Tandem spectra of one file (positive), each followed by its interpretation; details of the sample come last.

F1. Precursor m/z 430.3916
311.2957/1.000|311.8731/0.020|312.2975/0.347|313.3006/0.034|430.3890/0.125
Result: [M]+ of C25H52NO4; a weak lead is bis(2-hydroxyethyl)-methyl-(2-octadecanoyloxyethyl)azanium, CCCCCCCCCCCCCCCCCC(=O)OCC[N+](C)(CCO)CCO or something close to it. tR 8.9 min.
Peak formulas, by exact mass: 430.3890 precursor; 311.2957 C20H39O2+
Possible structures (probability): bis(2-hydroxyethyl)-methyl-(2-octadecanoyloxyethyl)azanium, CCCCCCCCCCCCCCCCCC(=O)OCC[N+](C)(CCO)CCO as [M]+, p=62%; 2-(2-prop-2-enoxyethoxy)ethyl octadecanoate, C=CCOCCOCCOC(=O)CCCCCCCCCCCCCCCCC as [M+NH4]+, p=4%; 2-[2-[2-(methylamino)ethoxy]ethoxy]ethyl octadecanoate, CCCCCCCCCCCCCCCCCC(=O)OCCOCCOCCNC as [M+H]+, p=3%; none of these, p=31%

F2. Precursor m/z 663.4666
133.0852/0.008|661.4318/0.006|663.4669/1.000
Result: Tentative composition C33H68NaO11+. Another ion of the same compound would help confirm this. tR 9.0 min.
Peak formulas, by exact mass: 663.4669 precursor; 133.0852 C6H13O3+

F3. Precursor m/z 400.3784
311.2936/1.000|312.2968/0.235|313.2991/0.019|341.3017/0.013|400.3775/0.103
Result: [M]+ of C24H50NO3; a weak lead is 2-hydroxyethyl-dimethyl-(2-octadecanoyloxyethyl)azanium, CCCCCCCCCCCCCCCCCC(=O)OCC[N+](C)(C)CCO or something close to it. tR 9.1 min.
Peak formulas, by exact mass: 400.3775 precursor; 311.2936 C20H39O2+ loss of C4H11NO
Possible structures for C24H50NO3 [M]+ (probability): 2-hydroxyethyl-dimethyl-(2-octadecanoyloxyethyl)azanium, CCCCCCCCCCCCCCCCCC(=O)OCC[N+](C)(C)CCO, p=59%; none of these, p=41%

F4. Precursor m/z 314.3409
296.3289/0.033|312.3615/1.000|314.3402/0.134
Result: Composition C20H44NO+; not identified further. This scan alone may not settle the call. Much of the strong signal is not assigned to this ion. tR 9.2 min.

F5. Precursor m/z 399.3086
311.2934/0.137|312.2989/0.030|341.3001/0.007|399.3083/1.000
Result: [M+Na]+ of C21H44O5; a weak lead is 2-[2-[2-(2-tridecan-7-yloxyethoxy)ethoxy]ethoxy]ethanol, CCCCCCC(CCCCCC)OCCOCCOCCOCCO or something close to it. Likely class: Organooxygen compounds. Another ion of the same compound would help confirm this. tR 9.2 min.
Peak formulas, by exact mass: 399.3083 precursor; 311.2934 C20H39O2+ loss of CH5NaO3

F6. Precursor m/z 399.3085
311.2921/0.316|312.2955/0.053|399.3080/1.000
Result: [M+Na]+ of C21H44O5; a weak lead is 2-[2-[2-(2-tridecan-7-yloxyethoxy)ethoxy]ethoxy]ethanol, CCCCCCC(CCCCCC)OCCOCCOCCOCCO or something close to it. Likely class: Organooxygen compounds. Another ion of the same compound would help confirm this. tR 9.3 min.
Peak formulas, by exact mass: 399.3080 precursor; 311.2921 C20H39O2+ loss of CH5NaO3

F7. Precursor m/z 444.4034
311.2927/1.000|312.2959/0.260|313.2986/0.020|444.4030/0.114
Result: Tentative composition C26H54NO4+. tR 9.4 min.
Peak formulas, by exact mass: 444.4030 precursor; 311.2927 C20H39O2+
Possible structures for C26H54NO4 [M]+ (probability): CCCCCCCCCCCCCCCCCC(=O)OCC[N+](C)(C)CCOCCO (in silico), p=11%; none of these, p=89%

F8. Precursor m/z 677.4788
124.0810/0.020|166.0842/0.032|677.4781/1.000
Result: [M+Na]+ of C34H70O11; a weak lead is CCCCCCCCCCCCCCOCCOCCOCCOCCOCCOCCOCCOCCOCCOCCO or something close to it. Likely class: Organooxygen compounds. Another ion of the same compound would help confirm this. tR 9.5 min.

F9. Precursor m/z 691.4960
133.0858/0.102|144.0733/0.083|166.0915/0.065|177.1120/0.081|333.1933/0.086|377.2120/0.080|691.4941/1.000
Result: Ion C35H72NaO11+, likely [M+Na]+ of C35H72O11; structure open. Likely class: Organooxygen compounds. tR 9.9 min.
Peak formulas, by exact mass: 691.4941 precursor; 333.1933 C16H29O7+; 177.1120 C8H17O4+; 133.0858 C6H13O3+
Possible structures for C35H72O11 [M+Na]+ (probability): CCCCCCCCCCCCCCCOCCOCCOCCOCCOCCOCCOCCOCCOCCOCCO, p=45%; CCCCCCCCCCCCCOCCOCCOCCOCCOCCOCCOCCOCCOCCOCCOCC, p=9%; CCCCCCCCCCCCOCC(C)OCC(C)OCC(C)OCCOCCOCCOCCOCCOCCOCCO, p=5%; none of these, p=41%

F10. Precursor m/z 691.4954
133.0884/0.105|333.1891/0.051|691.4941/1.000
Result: Tentative composition C35H72NaO11+. Another ion of the same compound would help confirm this. tR 9.9 min.

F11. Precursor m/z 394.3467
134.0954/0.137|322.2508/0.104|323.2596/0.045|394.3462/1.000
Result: Tentatively DODPA, CC(C)(C)CC(C)(C)c1ccc(Nc2ccc(C(C)(C)CC(C)(C)C)cc2)cc1 (C28H43N, [M+H]+). tR 12.0 min.
Peak formulas, by exact mass: 394.3462 precursor; 322.2508 C23H32N+ loss of C5H12; 134.0954 C9H12N+
Possible structures for C28H43N [M+H]+ (probability): DODPA, CC(C)(C)CC(C)(C)c1ccc(Nc2ccc(C(C)(C)CC(C)(C)C)cc2)cc1, p=70%; CCCCCC(C)(C)c1ccc(Nc2ccc(C(C)(C)CCCCC)cc2)cc1, p=12%; CCC(C)(C)C(C)(C)c1ccc(Nc2ccc(C(C)(C)C(C)(C)CC)cc2)cc1, p=4%; none of these, p=14%

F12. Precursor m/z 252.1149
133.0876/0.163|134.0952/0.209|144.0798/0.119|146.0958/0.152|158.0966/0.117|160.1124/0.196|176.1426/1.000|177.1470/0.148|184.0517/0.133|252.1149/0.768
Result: Candidate ion formulas, none certain: C14H19ClNO+ 0.35. Mass differences fit C5H8 to 184.0517. tR 14.2 min.

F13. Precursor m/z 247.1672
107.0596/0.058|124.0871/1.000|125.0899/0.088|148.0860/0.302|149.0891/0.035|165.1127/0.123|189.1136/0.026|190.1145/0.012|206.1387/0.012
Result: Tentative composition C12H19N6+. tR 14.2 min.
Peak formulas, by exact mass: 165.1127 C8H13N4+ loss of C4H6N2; 148.0860 C8H10N3+ loss of C4H9N3; 124.0871 C6H10N3+; 107.0596 C6H7N2+

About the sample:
Species named by the depositors: Homo sapiens
Mass spectrometer: maXis
Health: no asthma
Material: child mattress dust
Data set: Mattress Dust
